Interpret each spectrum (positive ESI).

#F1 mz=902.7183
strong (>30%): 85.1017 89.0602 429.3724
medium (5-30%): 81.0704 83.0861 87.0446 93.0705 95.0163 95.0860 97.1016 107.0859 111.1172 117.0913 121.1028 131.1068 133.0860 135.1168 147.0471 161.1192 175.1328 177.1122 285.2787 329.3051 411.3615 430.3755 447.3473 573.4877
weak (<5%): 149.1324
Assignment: Fragments with one fitting formula: 135.1168 C10H15+, 133.0860 C6H13O3+, 131.1068 C7H15O2+, 117.0913 C6H13O2+, 111.1172 C8H15+, 107.0859 C8H11+, 97.1016 C7H13+, 95.0860 C7H11+, 93.0705 C7H9+, 89.0602 C4H9O2+, 87.0446 C4H7O2+, 85.1017 C6H13+, 83.0861 C6H11+, 81.0704 C6H9+. Possible markers: 133.0860 (polyethylene glycol unit), 89.0602 (polyethylene glycol unit). No confident formula. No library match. Elutes at 384 s.

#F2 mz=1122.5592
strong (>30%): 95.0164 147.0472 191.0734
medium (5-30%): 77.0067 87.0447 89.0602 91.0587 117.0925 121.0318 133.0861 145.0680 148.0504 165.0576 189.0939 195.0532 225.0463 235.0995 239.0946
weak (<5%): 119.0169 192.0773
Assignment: Fragments with one fitting formula: 133.0861 C6H13O3+, 89.0602 C4H9O2+, 87.0447 C4H7O2+. Possible markers: 89.0602 (polyethylene glycol unit). No confident formula. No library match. Elutes at 395 s.

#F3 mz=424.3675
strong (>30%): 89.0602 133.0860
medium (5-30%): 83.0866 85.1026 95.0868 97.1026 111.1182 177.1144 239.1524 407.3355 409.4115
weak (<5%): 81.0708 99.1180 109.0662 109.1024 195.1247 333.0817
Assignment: Fragments with one fitting formula: 133.0860 C6H13O3+, 89.0602 C4H9O2+. Possible markers: 133.0860 (polyethylene glycol unit), 89.0602 (polyethylene glycol unit). No confident formula. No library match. Elutes at 402 s.

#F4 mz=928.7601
strong (>30%): 79.0549 [C6H7+] 81.0705 [C6H9+] 89.0602 93.0704 [C7H9+] 95.0163 95.0860 [C7H11+] 105.0703 [C8H9+] 107.0859 [C8H11+] 109.1017 [C8H13+] 121.1013 [C9H13+] 133.0861 147.0471 599.5016 [C39H67O4+]
medium (5-30%): 83.0870 87.0454 91.0558 97.1026 119.0856 [C9H11+] 123.1183 133.1030 135.1186 145.0680 147.1171 [C11H15+] 191.0731 [C14H9N+•] 195.0530 [C9H9NO4+•] 225.0426 [C13H7NO3+•] 299.0674 597.4863 [C39H65O4+]
Assignment: Tentative composition C57H102NO8+. Elutes at 406 s.

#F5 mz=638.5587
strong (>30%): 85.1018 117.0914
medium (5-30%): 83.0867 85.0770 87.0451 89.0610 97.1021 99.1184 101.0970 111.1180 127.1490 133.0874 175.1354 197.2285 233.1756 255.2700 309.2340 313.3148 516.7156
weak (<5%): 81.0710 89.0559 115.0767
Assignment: Fragments with one fitting formula: 117.0914 C6H13O2+, 85.1018 C6H13+. No confident formula. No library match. Elutes at 412 s.

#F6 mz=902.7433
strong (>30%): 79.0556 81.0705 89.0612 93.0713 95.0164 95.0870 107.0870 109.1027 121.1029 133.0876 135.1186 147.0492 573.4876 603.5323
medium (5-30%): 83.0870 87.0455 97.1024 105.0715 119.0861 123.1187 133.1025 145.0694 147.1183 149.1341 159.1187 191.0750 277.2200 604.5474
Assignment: Tentative composition C53H101NNaO8+. This ion alone may not settle the call. Elutes at 417 s.

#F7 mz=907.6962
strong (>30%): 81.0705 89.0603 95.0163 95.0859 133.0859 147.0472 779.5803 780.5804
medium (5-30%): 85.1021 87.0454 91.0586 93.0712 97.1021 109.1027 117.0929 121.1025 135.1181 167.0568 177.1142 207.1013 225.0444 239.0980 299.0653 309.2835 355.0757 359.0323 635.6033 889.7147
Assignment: Fragments with one fitting formula: 167.0568 C6H7N4O2+, 133.0859 C6H13O3+, 95.0859 C7H11+, 89.0603 C4H9O2+, 81.0705 C6H9+. Possible markers: 133.0859 (polyethylene glycol unit), 89.0603 (polyethylene glycol unit). No confident formula. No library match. Elutes at 420 s.

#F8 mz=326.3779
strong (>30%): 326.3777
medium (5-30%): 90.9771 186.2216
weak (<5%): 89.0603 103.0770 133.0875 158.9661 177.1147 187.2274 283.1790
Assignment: Tentative composition C22H48N+. Elutes at 434 s.

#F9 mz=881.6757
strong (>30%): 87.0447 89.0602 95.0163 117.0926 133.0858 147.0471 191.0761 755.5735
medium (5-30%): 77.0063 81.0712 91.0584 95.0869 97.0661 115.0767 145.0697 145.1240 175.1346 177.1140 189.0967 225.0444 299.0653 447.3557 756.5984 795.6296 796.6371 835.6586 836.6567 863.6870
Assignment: Losses from the precursor: CH3NO to 836.6567. Fragments with one fitting formula: 133.0858 C6H13O3+, 89.0602 C4H9O2+, 87.0447 C4H7O2+. Possible markers: 133.0858 (polyethylene glycol unit), 89.0602 (polyethylene glycol unit). No confident formula. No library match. Elutes at 438 s.

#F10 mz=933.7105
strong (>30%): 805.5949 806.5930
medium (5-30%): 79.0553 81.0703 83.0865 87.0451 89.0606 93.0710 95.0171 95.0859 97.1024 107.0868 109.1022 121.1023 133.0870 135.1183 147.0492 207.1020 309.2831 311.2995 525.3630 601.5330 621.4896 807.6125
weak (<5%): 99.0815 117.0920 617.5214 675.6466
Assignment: Tentative composition C48H101O16+. This ion alone may not settle the call. Elutes at 446 s.

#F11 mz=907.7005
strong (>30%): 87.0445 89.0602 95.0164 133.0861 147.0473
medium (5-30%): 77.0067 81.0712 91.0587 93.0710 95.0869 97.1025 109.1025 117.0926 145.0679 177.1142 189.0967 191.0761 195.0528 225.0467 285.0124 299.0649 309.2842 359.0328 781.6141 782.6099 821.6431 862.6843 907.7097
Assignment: Fragments with one fitting formula: 133.0861 C6H13O3+, 89.0602 C4H9O2+, 87.0445 C4H7O2+. Possible markers: 133.0861 (polyethylene glycol unit), 89.0602 (polyethylene glycol unit). No confident formula. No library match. Elutes at 462 s.

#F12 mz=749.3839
strong (>30%): 283.0189 [C6H13NaO9P+] 489.3555 [C28H50NaO5+] 749.3846 [precursor]
medium (5-30%): 79.0556 81.0341 [C5H5O+] 81.0711 83.0505 89.0602 [C4H9O2+] 90.9780 91.0551 [C7H7+] 93.0713 95.0173 95.0502 [C6H7O+] 95.0869 109.1027 131.0869 133.0874 147.0490 184.0760 227.2026 490.3597
weak (<5%): 97.0660 117.0713 119.0869 177.1139 284.0266 313.2776 447.3528
Assignment: A weak lead: PI O-25:2;O2, C34H63O14P, [M+Na]+. Elutes at 468 s.

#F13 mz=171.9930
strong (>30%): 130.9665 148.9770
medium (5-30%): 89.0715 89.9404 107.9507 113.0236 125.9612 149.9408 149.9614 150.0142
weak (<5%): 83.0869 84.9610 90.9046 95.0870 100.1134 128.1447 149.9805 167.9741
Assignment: Likely inorganic or metal-containing ion. Elutes at 504 s.

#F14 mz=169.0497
strong (>30%): 109.0287 [C6H5O2+] 141.0546 [C7H9O3+] 169.0494 [precursor]
medium (5-30%): 79.0556 81.0346 81.0703 [C6H9+] 84.9609 85.0295 [C4H5O2+] 88.9539 89.0715 93.0712 95.0859 107.0869 107.9613 109.0653 109.1025 111.0444 [C6H7O2+] 116.9677 123.0807 123.1184 125.0598 [C7H9O2+] 126.0312 [C6H6O3+•] 128.9510 142.0582 146.9613 146.9832 151.0770 154.0281
Assignment: Ion C8H9O4+, likely [M+H]+ of C8H8O4; structure open. Elutes at 506 s.

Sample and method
Source given for the study: environmental samples
Mass spectrometer: Q-Exactive
Preparation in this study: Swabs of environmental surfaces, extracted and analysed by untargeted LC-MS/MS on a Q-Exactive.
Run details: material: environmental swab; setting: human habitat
Project: MS Human Habitat Group 2
MassIVE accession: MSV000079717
